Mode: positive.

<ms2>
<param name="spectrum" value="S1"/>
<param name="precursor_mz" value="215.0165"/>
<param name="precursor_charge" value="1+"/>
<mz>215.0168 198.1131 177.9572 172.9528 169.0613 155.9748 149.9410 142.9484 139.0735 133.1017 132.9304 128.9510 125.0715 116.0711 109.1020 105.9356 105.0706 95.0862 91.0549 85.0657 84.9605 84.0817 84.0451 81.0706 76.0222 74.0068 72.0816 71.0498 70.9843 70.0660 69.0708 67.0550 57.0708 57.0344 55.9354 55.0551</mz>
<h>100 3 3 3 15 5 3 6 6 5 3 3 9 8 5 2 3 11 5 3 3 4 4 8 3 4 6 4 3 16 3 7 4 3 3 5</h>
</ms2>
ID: Fragments with one fitting formula: 57.0344 C3H5O+. Elutes at 0.5 min.

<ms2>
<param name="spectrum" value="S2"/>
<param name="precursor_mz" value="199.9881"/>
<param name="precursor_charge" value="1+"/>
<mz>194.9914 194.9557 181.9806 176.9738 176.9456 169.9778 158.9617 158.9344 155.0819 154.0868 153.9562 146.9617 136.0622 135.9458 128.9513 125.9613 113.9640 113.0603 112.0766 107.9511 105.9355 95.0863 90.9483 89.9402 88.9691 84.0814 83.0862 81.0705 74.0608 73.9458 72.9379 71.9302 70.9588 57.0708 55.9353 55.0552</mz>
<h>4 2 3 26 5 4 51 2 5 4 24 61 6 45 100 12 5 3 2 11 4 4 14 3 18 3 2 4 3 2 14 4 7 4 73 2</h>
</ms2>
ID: Reads as inorganic or metal-containing ion. Estimated probability 0.80. Elutes at 0.6 min.

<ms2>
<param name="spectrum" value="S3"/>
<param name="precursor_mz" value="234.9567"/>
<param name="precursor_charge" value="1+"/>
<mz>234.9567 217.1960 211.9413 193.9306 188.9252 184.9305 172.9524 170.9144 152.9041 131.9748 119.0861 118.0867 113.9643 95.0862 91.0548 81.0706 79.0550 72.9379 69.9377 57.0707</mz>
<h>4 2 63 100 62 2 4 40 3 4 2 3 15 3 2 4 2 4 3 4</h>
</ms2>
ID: Reads as inorganic or metal-containing ion. Estimated probability 0.80. Elutes at 0.6 min.

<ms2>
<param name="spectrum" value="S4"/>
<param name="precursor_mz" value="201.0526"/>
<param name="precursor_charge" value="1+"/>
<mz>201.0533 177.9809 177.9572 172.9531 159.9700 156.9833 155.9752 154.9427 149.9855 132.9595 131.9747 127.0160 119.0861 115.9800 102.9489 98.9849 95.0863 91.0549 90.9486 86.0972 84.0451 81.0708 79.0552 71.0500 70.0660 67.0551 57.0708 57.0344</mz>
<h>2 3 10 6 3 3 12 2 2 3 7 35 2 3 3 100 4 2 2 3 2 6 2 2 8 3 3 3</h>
<assignment>"precursor" "" "" "" "" "" "" "" "" "" "" "C2H8O4P+ (loss of C3H6O2)" "" "" "" "H4O4P+ (loss of C5H10O2)" "" "" "" "" "" "" "" "" "" "" "" ""</assignment>
</ms2>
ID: Best ion formula, uncertain: C5H14O6P+. Estimated probability 0.65. Elutes at 0.5 min.
Structure candidates for C5H13O6P [M+H]+, most likely first: 1,3-dihydroxypropan-2-yl ethyl hydrogen phosphate, CCOP(=O)(O)OC(CO)CO 0.30; 2,3-dihydroxypropyl ethyl hydrogen phosphate, CCOP(=O)(O)OCC(O)CO 0.27; something else 0.43

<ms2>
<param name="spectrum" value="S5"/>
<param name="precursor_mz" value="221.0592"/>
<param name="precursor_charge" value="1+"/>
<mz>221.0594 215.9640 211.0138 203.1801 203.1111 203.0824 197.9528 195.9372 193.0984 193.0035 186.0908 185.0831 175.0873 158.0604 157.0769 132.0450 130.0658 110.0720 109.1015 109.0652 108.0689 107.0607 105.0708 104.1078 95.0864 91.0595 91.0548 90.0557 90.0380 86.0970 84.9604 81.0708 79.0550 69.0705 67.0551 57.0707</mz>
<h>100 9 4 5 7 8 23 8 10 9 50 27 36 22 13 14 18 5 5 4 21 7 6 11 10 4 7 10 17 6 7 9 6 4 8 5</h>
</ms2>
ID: Best ion formula, uncertain: C10H10ClN4+. A better scan would help confirm this. Elutes at 0.5 min.

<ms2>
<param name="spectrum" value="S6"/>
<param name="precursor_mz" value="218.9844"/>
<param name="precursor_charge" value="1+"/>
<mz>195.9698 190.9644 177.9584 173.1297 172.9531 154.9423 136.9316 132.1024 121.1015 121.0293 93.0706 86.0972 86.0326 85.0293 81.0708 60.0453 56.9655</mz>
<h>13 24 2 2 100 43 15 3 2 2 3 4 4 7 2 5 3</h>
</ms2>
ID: Reads as inorganic or metal-containing ion. Estimated probability 0.80. Elutes at 0.6 min.

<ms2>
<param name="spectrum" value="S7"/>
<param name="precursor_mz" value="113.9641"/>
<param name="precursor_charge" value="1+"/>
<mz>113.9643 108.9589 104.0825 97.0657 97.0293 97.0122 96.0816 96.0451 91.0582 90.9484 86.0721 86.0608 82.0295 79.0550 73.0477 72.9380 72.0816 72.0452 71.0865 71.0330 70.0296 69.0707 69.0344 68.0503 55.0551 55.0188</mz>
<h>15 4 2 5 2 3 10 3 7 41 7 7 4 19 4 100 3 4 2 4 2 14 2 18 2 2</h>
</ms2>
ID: Probably not a sample metabolite as such: iron adduct ion, FeC2H4NO+. Estimated probability 0.97. Elutes at 0.5 min.

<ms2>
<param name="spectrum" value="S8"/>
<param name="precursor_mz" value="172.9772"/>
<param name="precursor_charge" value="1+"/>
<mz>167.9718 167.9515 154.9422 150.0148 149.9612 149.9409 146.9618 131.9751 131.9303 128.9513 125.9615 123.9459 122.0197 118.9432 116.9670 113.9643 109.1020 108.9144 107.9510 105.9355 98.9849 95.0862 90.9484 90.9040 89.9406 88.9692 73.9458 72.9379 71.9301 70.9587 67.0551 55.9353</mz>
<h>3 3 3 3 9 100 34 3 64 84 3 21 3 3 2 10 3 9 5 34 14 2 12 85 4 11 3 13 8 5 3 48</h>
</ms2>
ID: Reads as inorganic or metal-containing ion. Estimated probability 0.80. Elutes at 0.5 min.

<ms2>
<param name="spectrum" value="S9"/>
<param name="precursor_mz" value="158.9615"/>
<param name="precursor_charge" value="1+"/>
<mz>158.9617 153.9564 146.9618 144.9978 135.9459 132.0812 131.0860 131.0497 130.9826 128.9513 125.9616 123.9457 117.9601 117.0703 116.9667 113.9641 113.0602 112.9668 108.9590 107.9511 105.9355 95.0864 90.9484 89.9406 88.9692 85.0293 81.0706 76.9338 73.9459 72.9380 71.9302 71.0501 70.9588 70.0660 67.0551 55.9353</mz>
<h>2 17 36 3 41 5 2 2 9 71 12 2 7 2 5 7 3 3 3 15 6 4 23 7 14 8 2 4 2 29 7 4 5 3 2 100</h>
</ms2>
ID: Reads as inorganic or metal-containing ion. Estimated probability 0.80. Elutes at 0.6 min.

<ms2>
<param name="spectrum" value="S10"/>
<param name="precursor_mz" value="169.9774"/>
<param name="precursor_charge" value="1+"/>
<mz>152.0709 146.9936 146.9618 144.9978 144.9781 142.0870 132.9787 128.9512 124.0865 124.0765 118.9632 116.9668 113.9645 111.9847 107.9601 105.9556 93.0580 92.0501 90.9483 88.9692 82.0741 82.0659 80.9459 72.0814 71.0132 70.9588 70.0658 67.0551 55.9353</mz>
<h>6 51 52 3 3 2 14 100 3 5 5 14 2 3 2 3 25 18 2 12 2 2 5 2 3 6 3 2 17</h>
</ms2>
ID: Reads as inorganic or metal-containing ion. Estimated probability 0.80. Elutes at 0.6 min.

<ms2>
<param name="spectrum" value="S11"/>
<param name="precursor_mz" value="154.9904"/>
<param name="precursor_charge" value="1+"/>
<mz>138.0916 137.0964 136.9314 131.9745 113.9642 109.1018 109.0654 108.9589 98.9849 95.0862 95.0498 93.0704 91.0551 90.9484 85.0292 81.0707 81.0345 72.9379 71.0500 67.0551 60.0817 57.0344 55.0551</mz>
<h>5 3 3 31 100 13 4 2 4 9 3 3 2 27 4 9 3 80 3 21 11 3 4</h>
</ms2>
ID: Reads as inorganic or metal-containing ion. Estimated probability 0.80. Elutes at 0.6 min.

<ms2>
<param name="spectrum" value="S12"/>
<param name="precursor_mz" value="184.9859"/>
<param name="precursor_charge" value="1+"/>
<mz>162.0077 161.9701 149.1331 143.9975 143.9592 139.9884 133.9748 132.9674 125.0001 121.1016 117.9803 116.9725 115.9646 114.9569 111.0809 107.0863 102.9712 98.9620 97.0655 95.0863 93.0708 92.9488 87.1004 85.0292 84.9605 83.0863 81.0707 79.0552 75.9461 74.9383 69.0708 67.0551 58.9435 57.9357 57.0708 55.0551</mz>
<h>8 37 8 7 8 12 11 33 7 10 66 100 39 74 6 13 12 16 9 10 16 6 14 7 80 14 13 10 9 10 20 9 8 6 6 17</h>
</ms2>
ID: Reads as inorganic or metal-containing ion. Estimated probability 0.80. Elutes at 0.5 min.

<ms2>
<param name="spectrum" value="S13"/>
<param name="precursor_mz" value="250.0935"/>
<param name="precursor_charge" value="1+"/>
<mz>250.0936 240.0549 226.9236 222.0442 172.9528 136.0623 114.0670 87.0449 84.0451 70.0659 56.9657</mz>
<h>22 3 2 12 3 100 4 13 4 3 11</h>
<assignment>"precursor" "" "" "" "" "C5H6N5+ (loss of C5H6O3)" "C4H8N3O+ (loss of C6H4N2O2)" "C4H7O2+ (loss of C6H5N5O)" "C4H6NO+ (loss of C6H6N4O2)" "" ""</assignment>
</ms2>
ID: Best ion formula, uncertain: C10H12N5O3+. This ion alone may not settle the call. Estimated probability 0.85. Elutes at 0.6 min.

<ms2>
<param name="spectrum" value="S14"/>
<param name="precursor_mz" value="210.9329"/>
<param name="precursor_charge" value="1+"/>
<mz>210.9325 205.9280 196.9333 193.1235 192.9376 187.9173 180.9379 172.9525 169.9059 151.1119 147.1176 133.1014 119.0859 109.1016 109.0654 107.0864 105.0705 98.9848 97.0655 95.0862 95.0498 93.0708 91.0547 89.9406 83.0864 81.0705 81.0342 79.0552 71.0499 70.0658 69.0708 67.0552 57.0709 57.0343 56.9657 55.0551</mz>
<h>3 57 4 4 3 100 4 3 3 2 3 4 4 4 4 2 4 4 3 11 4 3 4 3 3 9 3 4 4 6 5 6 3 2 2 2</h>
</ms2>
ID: Probably not a sample metabolite as such: iron adduct ion, FeC7H2NO2Na+. A better scan would help confirm this. Estimated probability 0.88. Elutes at 0.6 min.

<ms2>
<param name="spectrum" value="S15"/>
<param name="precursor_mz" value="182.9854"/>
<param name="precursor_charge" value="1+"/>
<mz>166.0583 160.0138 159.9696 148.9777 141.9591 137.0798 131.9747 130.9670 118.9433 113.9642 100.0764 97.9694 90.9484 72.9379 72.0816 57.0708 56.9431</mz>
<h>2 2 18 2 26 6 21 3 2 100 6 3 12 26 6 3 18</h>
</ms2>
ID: Reads as inorganic or metal-containing ion. Estimated probability 0.80. Elutes at 0.6 min.

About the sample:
Source: Mus musculus
MS platform: Q Exactive Plus
Preparation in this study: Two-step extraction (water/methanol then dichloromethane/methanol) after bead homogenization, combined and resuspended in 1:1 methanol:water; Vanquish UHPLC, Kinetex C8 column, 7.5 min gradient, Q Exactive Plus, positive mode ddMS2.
This injection: extract: methanol-water then dichloromethane-methanol; material: lung tissue; method: C8 reverse phase, positive polarity, ddMS2, Q Exactive Plus; treatment: uninfected control; latitude and longitude as deposited: 35.19 N, 97.44 W; health: healthy
Title: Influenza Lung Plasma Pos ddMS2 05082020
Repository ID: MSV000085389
